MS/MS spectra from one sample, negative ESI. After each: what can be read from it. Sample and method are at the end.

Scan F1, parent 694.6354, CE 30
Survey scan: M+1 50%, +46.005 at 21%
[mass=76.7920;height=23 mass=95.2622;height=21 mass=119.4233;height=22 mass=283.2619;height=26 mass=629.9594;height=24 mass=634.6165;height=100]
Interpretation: Ion formula probably C43H84NO5-. RT = 1109 s

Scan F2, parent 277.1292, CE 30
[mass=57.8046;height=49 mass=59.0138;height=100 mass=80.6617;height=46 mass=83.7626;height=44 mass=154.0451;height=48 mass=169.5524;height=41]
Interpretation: Ion formula probably C12H21O7-. This scan alone may not settle the call. The spectrum may be mixed. RT = 1115 s

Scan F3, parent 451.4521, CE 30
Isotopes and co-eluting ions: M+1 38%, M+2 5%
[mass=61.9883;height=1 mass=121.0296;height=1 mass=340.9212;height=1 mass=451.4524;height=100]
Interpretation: Composition C30H59O2-; not identified further. This scan alone may not settle the call. RT = 1112 s

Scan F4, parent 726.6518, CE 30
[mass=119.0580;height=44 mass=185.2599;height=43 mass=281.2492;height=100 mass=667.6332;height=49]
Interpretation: A weak lead: Cer 42:1;O3, C42H83NO4, [M+CH3COO]-. What was isolated is the M+2 isotope of that ion. Estimated probability 0.70. RT = 1119 s

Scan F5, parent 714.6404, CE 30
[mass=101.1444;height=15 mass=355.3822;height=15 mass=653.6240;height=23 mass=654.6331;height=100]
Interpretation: Ion formula probably C43H86NO6-. What was isolated is the M+2 isotope of that ion. The spectrum may be mixed. RT = 1101 s

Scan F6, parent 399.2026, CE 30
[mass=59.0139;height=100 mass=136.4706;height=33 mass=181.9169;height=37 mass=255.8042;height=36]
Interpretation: Ion formula probably C20H31O8-. This scan alone may not settle the call. Much of the strong signal is not assigned to this ion. The spectrum may be mixed. RT = 1114 s

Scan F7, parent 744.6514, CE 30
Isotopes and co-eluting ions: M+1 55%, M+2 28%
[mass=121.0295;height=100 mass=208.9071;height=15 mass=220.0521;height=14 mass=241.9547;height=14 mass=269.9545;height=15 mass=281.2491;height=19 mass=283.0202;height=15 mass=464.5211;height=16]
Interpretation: A weak lead: Cer 42:0;O4, C42H85NO5, [M+CH3COO]-. What was isolated is the M+2 isotope of that ion. Estimated probability 0.70. RT = 1121 s

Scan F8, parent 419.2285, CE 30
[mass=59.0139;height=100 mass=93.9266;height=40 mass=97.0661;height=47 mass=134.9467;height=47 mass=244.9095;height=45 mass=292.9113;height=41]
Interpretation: Ion formula probably C20H35O9-. This scan alone may not settle the call. Much of the strong signal is not assigned to this ion. The spectrum may be mixed. RT = 1126 s

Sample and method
Mass spectrometer: Thermo Orbitrap ID-X Tribrid
Method: negative mode lipidomics, C18
Run type: pooled QC
Sample: material: Worms; chromatography: Reversed phase; Thermo Accucore Vanquish C18+ UHPLC (100 x 2.1mm, 1.5um)
Title: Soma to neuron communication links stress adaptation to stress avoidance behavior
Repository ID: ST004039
